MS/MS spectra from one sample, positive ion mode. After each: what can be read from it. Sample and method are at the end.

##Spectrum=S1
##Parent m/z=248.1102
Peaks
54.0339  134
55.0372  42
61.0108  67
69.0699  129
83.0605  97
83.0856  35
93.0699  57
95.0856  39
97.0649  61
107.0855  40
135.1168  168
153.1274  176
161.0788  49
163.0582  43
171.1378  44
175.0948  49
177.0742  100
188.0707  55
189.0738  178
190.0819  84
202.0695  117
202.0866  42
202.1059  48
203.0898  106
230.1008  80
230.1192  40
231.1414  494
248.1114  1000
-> Losses from the precursor: H2O to 230.1008, CH3NO to 203.0898, C2H6O to 202.0695. Small ions: 135.1168 C10H15+, 107.0855 C8H11+, 97.0649 C6H9O+, 95.0856 C7H11+, 93.0699 C7H9+, 83.0856 C6H11+, 83.0605 C4H7N2+, 69.0699 C5H9+, 54.0339 C3H4N+. No formula scored well. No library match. Energy setting: 30.

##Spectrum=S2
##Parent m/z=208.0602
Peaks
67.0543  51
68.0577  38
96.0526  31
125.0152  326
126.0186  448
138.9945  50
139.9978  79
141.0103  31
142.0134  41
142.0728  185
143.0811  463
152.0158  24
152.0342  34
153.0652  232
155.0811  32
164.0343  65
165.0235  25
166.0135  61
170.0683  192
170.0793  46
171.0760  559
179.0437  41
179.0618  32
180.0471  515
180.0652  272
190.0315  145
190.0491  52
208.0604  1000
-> Ion formula probably C10H10NO4+. This ion alone may not settle the call. Energy setting: 30.

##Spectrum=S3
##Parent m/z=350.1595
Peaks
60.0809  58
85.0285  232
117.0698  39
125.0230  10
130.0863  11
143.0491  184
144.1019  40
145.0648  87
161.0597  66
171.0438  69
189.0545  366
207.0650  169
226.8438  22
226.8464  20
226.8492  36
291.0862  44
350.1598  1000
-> Ion C18H24NO6+, likely [M+H]+ of C18H23NO6; structure open. Estimated probability 0.74. Energy setting: 30.
Peaks:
- m/z 60.0809 C3H10N+
- m/z 85.0285 C4H5O2+
- m/z 117.0698 C9H9+
- m/z 143.0491 C10H7O+
- m/z 144.1019 C7H14NO2+
- m/z 145.0648 C10H9O+
- m/z 161.0597 C10H9O2+
- m/z 171.0438 C11H7O2+
- m/z 189.0545 C11H9O3+
- m/z 207.0650 C11H11O4+
- m/z 291.0862 C15H15O6+ loss of C3H9N
- m/z 350.1598 C18H24NO6+ (precursor)
